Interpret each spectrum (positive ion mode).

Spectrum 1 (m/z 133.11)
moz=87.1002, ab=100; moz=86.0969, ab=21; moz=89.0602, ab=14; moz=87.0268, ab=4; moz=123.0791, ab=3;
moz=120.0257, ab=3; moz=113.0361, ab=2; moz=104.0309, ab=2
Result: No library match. Formula: undetermined. Small ions: 89.0602 C4H9O2+, 86.0969 C5H12N+. Commonly read as 86.0969 (leucine or isoleucine immonium), though other structures fit. Observed at 59 s.

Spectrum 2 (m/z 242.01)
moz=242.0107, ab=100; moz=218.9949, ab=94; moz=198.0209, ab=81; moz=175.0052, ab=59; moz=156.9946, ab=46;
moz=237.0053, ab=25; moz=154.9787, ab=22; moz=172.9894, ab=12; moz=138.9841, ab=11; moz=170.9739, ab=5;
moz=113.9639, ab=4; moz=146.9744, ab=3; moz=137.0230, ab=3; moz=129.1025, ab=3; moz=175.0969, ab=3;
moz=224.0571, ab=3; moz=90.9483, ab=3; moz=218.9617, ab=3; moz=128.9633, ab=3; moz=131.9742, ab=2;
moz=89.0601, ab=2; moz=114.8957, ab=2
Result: Reads as iron adduct ion (FeC8H12NO4+). Observed at 88 s.

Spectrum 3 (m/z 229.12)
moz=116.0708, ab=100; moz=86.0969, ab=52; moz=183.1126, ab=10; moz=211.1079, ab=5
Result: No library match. Formula: undetermined. Small ions: 116.0708 C5H10NO2+, 86.0969 C5H12N+. Commonly read as 86.0969 (leucine or isoleucine immonium), though other structures fit. Observed at 94 s.

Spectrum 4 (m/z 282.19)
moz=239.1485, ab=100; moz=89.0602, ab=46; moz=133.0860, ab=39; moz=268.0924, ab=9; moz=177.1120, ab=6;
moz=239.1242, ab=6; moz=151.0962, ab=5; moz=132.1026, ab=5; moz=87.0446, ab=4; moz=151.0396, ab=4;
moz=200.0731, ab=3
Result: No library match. Formula: undetermined. Small ions: 89.0602 C4H9O2+. Commonly read as 89.0602 (polyethylene glycol unit), though other structures fit. Observed at 102 s.

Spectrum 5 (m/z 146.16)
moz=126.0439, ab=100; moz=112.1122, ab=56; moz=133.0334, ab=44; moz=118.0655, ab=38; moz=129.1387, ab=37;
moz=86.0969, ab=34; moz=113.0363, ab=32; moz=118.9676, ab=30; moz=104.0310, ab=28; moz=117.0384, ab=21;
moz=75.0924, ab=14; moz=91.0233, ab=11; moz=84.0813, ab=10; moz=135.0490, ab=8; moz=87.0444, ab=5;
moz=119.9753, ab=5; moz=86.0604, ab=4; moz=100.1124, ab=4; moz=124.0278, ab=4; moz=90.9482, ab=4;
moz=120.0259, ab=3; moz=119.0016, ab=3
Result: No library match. Formula: undetermined. Observed at 104 s.

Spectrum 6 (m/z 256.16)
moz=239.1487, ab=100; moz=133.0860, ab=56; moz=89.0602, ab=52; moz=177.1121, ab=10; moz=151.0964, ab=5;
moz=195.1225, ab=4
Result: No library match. Formula: undetermined. Observed at 113 s.

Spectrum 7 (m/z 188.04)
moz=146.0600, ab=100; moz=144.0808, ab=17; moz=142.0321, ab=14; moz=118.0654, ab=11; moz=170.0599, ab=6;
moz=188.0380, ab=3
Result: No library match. Formula: undetermined. Observed at 116 s.

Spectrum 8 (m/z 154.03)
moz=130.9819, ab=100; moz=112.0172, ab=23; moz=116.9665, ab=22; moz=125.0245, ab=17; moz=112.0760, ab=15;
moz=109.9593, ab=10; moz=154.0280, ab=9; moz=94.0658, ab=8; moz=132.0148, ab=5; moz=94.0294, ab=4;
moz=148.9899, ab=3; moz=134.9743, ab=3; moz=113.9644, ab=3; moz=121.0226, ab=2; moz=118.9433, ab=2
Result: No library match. Formula: undetermined. Observed at 117 s.

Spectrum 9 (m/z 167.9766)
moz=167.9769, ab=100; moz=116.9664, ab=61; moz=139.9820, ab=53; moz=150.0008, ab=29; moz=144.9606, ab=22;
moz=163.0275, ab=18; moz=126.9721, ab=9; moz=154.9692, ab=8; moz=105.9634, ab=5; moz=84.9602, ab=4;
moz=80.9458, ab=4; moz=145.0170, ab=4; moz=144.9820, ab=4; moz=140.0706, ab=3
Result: Reads as inorganic or metal-containing ion. Observed at 125 s.

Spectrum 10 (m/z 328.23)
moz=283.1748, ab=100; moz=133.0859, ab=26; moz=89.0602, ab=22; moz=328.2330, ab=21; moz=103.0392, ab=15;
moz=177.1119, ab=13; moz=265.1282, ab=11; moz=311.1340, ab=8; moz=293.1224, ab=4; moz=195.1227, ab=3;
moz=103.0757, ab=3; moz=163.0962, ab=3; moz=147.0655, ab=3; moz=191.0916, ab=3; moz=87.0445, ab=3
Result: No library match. Formula: undetermined. Small ions: 103.0392 C4H7O3+, 89.0602 C4H9O2+. Commonly read as 89.0602 (polyethylene glycol unit), though other structures fit. Observed at 135 s.

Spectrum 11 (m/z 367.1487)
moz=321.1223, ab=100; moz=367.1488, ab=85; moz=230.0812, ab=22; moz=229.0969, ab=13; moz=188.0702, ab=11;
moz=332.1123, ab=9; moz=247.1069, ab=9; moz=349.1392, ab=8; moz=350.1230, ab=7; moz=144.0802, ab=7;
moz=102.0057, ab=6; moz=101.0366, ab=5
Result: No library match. Formula: undetermined. Small ions: 144.0802 C10H10N+. Observed at 136 s.

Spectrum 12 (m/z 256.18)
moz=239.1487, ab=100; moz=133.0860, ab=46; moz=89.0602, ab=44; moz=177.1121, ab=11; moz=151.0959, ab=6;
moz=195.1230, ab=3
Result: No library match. Formula: undetermined. Observed at 137 s.

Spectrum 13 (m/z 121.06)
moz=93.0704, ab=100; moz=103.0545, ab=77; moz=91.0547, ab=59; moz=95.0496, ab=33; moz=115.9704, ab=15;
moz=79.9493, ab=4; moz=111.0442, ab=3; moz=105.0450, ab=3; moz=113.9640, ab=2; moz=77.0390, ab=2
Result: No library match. Formula: undetermined. Observed at 137 s.

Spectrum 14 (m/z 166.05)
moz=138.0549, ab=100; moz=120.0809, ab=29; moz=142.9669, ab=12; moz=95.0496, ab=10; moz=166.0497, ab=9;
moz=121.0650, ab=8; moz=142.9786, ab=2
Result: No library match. Formula: undetermined. Small ions: 95.0496 C6H7O+. Observed at 140 s.

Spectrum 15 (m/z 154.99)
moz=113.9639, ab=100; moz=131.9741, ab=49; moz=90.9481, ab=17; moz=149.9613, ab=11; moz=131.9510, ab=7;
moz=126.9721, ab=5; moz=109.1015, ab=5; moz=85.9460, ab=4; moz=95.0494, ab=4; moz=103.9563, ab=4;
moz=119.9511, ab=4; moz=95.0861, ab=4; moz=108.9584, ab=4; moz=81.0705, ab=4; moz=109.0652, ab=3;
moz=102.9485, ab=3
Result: Reads as inorganic or metal-containing ion. Observed at 145 s.

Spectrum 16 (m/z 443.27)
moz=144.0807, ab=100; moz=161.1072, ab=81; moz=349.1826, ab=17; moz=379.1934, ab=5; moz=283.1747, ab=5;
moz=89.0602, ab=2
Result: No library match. Formula: undetermined. Small ions: 161.1072 C10H13N2+, 144.0807 C10H10N+. Observed at 149 s.

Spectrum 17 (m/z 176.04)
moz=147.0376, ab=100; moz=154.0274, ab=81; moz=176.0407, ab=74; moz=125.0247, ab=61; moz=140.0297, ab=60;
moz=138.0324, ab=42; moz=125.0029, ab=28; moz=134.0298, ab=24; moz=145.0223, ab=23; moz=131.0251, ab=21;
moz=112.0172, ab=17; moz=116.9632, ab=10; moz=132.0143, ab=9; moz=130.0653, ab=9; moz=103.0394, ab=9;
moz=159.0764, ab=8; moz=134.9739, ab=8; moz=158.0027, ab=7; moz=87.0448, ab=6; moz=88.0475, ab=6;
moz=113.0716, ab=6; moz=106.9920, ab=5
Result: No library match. Formula: undetermined. Small ions: 130.0653 C9H8N+, 103.0394 C4H7O3+, 87.0448 C4H7O2+. Observed at 150 s.

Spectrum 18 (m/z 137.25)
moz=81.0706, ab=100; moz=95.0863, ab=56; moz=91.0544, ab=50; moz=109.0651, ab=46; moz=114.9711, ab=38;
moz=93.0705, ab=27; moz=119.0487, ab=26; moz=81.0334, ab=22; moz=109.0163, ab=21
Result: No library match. Formula: undetermined. Observed at 150 s.

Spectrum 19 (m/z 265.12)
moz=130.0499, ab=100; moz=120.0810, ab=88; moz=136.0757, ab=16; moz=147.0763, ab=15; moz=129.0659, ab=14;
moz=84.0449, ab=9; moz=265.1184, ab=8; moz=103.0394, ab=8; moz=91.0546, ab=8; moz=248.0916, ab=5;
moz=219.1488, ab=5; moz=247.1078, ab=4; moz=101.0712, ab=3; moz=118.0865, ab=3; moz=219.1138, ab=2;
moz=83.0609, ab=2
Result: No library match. Formula: undetermined. Small ions: 147.0763 C5H11N2O3+, 136.0757 C8H10NO+, 130.0499 C5H8NO3+, 129.0659 C5H9N2O2+, 120.0810 C8H10N+, 103.0394 C4H7O3+, 91.0546 C7H7+, 84.0449 C4H6NO+. Commonly read as 136.0757 (tyrosine immonium), 120.0810 (phenylalanine immonium), though other structures fit. Observed at 156 s.

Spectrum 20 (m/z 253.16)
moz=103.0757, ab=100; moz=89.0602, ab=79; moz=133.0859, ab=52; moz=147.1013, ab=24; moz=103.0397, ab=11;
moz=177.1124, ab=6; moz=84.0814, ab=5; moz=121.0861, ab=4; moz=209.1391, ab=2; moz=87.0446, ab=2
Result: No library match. Formula: undetermined. Small ions: 103.0757 C5H11O2+, 89.0602 C4H9O2+. Commonly read as 89.0602 (polyethylene glycol unit), though other structures fit. Observed at 163 s.

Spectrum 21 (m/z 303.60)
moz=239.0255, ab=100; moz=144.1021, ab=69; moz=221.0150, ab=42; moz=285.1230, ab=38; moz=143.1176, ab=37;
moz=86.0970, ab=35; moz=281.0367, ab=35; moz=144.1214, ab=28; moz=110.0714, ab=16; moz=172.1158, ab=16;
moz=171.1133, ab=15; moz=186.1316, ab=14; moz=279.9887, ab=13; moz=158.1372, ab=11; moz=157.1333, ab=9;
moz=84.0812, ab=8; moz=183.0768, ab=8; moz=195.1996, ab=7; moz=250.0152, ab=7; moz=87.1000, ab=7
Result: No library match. Formula: undetermined. Small ions: 86.0970 C5H12N+, 84.0812 C5H10N+. Commonly read as 86.0970 (leucine or isoleucine immonium), though other structures fit. Observed at 166 s.

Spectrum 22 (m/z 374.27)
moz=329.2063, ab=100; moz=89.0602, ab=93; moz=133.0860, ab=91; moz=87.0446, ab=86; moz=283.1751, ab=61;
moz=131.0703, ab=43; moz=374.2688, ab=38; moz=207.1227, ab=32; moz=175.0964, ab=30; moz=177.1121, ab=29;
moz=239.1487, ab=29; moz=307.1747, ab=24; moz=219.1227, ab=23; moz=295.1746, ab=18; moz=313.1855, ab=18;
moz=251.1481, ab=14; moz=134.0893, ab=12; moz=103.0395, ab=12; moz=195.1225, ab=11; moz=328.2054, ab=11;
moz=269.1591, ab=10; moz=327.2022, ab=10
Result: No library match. Formula: undetermined. Small ions: 131.0703 C6H11O3+, 103.0395 C4H7O3+, 89.0602 C4H9O2+, 87.0446 C4H7O2+. Commonly read as 89.0602 (polyethylene glycol unit), though other structures fit. Observed at 169 s.

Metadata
Sample origin: Homo sapiens
Instrument: Q Exactive
Material: feces
Method: Q Exactive
Study: AMG SeedGrant
